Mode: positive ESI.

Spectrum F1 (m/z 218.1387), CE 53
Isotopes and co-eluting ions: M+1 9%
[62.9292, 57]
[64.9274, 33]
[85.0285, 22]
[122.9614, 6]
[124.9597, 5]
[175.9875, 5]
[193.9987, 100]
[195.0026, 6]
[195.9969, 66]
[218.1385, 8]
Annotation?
Tentative composition C10H20NO4+. Some main peaks are unassigned, so the spectrum may be mixed. Observed at 557 s.

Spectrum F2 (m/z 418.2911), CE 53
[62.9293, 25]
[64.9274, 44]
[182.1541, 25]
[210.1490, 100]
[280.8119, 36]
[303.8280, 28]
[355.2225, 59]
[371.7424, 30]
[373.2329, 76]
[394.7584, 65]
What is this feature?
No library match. No formula scored well. Precursor loses C2H7N to 373.2329. The spectrum may be mixed. Observed at 547 s.

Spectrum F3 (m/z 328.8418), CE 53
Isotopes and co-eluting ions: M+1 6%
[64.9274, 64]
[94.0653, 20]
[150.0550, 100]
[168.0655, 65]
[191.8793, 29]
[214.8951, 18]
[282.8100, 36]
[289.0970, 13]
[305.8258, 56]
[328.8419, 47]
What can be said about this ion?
Likely inorganic or metal-containing ion. Observed at 554 s.

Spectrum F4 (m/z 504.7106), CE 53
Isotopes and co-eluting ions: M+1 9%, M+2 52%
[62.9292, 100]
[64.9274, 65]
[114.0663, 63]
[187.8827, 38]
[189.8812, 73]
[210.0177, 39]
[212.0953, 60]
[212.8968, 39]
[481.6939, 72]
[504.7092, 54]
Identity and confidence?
Likely inorganic or metal-containing ion. Observed at 563 s.

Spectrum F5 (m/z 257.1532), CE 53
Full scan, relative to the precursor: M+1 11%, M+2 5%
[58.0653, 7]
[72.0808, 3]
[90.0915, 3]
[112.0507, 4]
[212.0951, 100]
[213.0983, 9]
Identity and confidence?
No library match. No formula scored well. Precursor loses C2H7N to 212.0951. By mass alone: 58.0653 C3H8N+. Observed at 545 s.

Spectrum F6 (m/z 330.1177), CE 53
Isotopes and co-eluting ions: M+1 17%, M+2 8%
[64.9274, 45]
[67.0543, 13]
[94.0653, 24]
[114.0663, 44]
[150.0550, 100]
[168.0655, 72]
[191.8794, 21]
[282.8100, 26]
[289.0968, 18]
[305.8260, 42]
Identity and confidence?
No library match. No formula scored well. Precursor loses C6H10O5 to 168.0655, C6H12O6 to 150.0550. By mass alone: 168.0655 C8H10NO3+, 114.0663 C4H8N3O+, 94.0653 C6H8N+, 67.0543 C5H7+. Observed at 557 s.

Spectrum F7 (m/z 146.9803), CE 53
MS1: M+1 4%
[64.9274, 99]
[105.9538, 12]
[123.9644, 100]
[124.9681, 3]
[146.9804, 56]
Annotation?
Likely inorganic or metal-containing ion. Observed at 545 s.

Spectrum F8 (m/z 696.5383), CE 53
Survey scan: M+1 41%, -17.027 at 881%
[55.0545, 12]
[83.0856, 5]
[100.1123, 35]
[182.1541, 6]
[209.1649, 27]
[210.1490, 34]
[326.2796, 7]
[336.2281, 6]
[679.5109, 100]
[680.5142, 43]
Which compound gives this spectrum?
Tentatively O=C1CCCCC(=O)NCCCCCCNC(=O)CCCCC(=O)NCCCCCCNC(=O)CCCCC(=O)NCCCCCCN1 or a related isomer (C36H66N6O6, [M+NH4]+). Observed at 540 s.
Ranked candidates for C36H66N6O6 [M+NH4]+: 0.36 O=C1CCCCC(=O)NCCCCCCNC(=O)CCCCC(=O)NCCCCCCNC(=O)CCCCC(=O)NCCCCCCN1 | 0.64 not listed

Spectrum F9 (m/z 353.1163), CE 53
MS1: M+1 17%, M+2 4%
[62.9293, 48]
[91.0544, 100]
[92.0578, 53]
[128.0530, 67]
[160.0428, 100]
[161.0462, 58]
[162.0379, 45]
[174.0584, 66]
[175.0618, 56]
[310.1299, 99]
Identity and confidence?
Tentatively Benzylpenicilloic acid, CC1(C)SC(C(NC(=O)Cc2ccccc2)C(=O)O)NC1C(=O)O (C16H20N2O5S, [M+H]+). Likely class: Carboxylic acids and derivatives. This scan alone may not settle the call. Observed at 539 s.
Ranked candidates for C16H20N2O5S [M+H]+: 0.65 Benzylpenicilloic acid, CC1(C)SC(C(NC(=O)Cc2ccccc2)C(=O)O)NC1C(=O)O | 0.06 CC1(C)C(C(=O)O)N2C(=O)C(NC(=O)Cc3ccccc3)C2[SH]1O | 0.29 not listed

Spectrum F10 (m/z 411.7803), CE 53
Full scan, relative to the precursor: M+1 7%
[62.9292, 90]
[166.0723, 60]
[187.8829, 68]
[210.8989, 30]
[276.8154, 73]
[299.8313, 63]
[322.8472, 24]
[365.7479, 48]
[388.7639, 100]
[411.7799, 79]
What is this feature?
Likely inorganic or metal-containing ion. Observed at 562 s.

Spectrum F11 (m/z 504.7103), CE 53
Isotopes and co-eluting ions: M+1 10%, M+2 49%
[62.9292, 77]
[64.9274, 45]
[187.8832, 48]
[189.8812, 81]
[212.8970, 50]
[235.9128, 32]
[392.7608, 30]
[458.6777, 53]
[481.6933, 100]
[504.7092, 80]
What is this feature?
Likely inorganic or metal-containing ion. Observed at 548 s.

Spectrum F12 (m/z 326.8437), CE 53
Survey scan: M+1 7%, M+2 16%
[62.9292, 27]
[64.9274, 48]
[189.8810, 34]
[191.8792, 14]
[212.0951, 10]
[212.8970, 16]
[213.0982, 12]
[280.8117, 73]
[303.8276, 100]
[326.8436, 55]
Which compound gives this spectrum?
Likely inorganic or metal-containing ion. Observed at 561 s.

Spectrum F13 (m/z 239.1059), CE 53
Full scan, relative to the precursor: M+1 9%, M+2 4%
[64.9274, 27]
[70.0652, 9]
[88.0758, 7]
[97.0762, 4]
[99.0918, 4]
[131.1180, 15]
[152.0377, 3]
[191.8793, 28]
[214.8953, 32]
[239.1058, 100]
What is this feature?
The ion is C8H19N2O4S+. Observed at 564 s.

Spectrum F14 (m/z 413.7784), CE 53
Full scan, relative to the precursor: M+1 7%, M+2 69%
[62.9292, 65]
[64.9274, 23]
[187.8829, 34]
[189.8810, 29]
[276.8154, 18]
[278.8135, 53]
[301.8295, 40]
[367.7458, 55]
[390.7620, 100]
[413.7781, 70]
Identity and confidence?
Likely inorganic or metal-containing ion. Observed at 558 s.

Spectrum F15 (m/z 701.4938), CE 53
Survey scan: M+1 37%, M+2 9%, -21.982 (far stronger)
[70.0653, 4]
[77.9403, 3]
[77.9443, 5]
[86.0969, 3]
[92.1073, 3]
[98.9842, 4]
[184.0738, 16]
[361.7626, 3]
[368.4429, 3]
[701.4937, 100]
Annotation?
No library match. No formula scored well. By mass alone: 86.0969 C5H12N+, 70.0653 C4H8N+. Possible markers: 70.0653 (proline immonium). Observed at 552 s.

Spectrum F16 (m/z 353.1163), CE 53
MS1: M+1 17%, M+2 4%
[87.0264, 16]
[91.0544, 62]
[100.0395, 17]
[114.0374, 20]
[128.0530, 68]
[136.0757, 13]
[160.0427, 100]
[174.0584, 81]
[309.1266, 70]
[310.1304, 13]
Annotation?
Tentatively Benzylpenicilloic acid, CC1(C)SC(C(NC(=O)Cc2ccccc2)C(=O)O)NC1C(=O)O (C16H20N2O5S, [M+H]+). Observed at 546 s.
Ranked candidates for C16H20N2O5S [M+H]+: 0.69 Benzylpenicilloic acid, CC1(C)SC(C(NC(=O)Cc2ccccc2)C(=O)O)NC1C(=O)O | 0.07 CC1(C)C(C(=O)O)N2C(=O)C(NC(=O)Cc3ccccc3)C2[SH]1O | 0.24 not listed

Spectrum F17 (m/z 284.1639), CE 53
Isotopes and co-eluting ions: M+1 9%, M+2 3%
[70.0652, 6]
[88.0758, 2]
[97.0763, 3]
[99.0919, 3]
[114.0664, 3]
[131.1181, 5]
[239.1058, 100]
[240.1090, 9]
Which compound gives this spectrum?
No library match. Tentative formulas, best first: C10H26N3O4S+ (score 0.88, explains 86%). The first would be C10H25N3O4S as [M+H]+. Precursor loses C2H7N to 239.1058. By mass alone: 70.0652 C4H8N+. Observed at 565 s.

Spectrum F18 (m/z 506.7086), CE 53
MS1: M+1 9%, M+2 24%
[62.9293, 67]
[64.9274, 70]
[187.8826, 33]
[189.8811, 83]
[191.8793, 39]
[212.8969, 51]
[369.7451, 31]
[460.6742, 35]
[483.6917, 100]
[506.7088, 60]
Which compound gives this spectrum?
Likely inorganic or metal-containing ion. Observed at 548 s.

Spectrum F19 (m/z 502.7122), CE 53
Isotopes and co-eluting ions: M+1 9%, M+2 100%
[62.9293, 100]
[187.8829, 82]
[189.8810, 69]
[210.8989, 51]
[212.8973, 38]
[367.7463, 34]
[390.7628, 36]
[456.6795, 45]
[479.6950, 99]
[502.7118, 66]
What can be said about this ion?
Likely inorganic or metal-containing ion. Observed at 548 s.

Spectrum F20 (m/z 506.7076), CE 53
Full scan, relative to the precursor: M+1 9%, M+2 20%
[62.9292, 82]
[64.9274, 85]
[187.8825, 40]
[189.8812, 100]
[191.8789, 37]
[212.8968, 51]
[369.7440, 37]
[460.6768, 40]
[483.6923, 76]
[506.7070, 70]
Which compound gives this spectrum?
Likely inorganic or metal-containing ion. Observed at 547 s.

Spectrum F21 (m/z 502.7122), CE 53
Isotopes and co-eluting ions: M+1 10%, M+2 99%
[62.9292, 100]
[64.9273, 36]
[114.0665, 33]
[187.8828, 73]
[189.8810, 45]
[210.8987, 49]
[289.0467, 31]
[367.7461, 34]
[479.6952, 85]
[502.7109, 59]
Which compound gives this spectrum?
Likely inorganic or metal-containing ion. Observed at 563 s.

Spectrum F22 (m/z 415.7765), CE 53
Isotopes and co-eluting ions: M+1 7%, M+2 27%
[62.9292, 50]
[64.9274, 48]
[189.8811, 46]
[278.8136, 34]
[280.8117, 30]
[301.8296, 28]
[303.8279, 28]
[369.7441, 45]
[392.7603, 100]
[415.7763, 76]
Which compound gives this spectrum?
Likely inorganic or metal-containing ion. Observed at 558 s.

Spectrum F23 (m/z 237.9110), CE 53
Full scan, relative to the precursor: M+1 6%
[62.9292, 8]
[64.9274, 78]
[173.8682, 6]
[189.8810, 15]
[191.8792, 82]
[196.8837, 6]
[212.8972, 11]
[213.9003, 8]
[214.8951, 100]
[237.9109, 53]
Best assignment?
Likely inorganic or metal-containing ion. Observed at 553 s.

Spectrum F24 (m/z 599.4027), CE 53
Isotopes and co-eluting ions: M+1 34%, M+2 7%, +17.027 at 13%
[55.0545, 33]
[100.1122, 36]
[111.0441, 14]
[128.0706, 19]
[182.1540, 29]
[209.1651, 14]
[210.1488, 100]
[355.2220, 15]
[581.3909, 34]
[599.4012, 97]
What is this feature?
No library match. Tentative formulas, best first: C30H55N4O8+ (score 0.52, explains 88%). The first would be C30H54N4O8 as [M+H]+. By mass alone: 128.0706 C6H10NO2+, 111.0441 C6H7O2+, 100.1122 C6H14N+, 55.0545 C4H7+. Observed at 563 s.

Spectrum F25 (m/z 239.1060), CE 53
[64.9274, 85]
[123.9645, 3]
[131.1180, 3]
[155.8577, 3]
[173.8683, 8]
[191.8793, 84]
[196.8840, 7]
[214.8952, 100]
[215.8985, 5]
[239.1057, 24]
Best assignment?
The ion is C8H19N2O4S+. Some main peaks are unassigned, so the spectrum may be mixed. The spectrum may be mixed. Observed at 550 s.

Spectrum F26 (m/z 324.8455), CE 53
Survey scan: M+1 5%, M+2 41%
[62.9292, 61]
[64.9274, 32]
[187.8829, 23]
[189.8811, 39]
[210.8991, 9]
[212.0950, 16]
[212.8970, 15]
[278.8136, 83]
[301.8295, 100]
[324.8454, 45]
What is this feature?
Likely inorganic or metal-containing ion. Observed at 550 s.

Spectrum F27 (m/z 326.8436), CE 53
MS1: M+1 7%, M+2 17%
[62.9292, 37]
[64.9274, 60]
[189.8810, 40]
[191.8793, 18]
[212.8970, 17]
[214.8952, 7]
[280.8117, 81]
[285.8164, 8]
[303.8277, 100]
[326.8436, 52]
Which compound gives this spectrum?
Likely inorganic or metal-containing ion. Observed at 546 s.

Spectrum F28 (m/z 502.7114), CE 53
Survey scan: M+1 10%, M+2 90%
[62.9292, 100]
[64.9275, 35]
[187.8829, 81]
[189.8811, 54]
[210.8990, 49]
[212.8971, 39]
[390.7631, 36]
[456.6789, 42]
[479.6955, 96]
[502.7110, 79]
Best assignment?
Likely inorganic or metal-containing ion. Observed at 551 s.

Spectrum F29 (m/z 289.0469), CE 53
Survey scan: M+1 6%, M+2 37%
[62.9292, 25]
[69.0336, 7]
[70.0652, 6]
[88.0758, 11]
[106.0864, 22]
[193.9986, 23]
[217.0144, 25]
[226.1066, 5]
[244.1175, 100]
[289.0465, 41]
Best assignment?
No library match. No formula scored well. By mass alone: 88.0758 C4H10NO+, 70.0652 C4H8N+, 69.0336 C4H5O+. Observed at 546 s.

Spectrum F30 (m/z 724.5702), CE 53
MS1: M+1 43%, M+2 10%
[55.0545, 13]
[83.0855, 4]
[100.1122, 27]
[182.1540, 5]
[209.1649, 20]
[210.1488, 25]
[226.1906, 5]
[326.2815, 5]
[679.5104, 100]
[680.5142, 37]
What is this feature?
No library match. No formula scored well. By mass alone: 100.1122 C6H14N+, 55.0545 C4H7+. Observed at 544 s.

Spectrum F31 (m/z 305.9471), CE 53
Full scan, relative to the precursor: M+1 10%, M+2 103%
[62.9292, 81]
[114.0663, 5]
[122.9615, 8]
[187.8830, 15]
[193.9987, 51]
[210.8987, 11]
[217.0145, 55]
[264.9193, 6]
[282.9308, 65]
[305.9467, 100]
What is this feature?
Likely inorganic or metal-containing ion. Observed at 554 s.

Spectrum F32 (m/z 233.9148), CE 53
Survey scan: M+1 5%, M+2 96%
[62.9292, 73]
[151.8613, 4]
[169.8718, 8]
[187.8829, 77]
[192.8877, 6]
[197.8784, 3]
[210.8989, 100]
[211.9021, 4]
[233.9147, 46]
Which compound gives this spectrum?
Likely inorganic or metal-containing ion. Observed at 564 s.

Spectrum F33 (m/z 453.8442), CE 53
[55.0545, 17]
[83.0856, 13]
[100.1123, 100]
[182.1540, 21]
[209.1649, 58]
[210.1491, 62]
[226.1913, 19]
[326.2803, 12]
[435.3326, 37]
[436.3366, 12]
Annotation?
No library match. No formula scored well. By mass alone: 100.1123 C6H14N+, 83.0856 C6H11+, 55.0545 C4H7+. The spectrum may be mixed. Observed at 547 s.

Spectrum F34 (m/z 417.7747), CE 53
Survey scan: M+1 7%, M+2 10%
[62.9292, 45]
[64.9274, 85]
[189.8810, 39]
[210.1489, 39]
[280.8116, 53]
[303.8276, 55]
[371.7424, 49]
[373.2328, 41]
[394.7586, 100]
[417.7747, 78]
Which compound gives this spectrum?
Likely inorganic or metal-containing ion. Observed at 543 s.

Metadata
MS platform: Thermo Q Exactive Orbitrap
This injection: run type: pooled QC; method: MS/MS positive mode; chromatography: HILIC; SeQuant ZIC-pHILIC (150 x 4.2 mm, 5 um); material: Cultured cells
Dataset: Chemoresistant Cancer Cell Lines are Characterized by Migratory, Amino Acid Metabolism, Protein Catabolism and IFN1 Signalling Perturbations
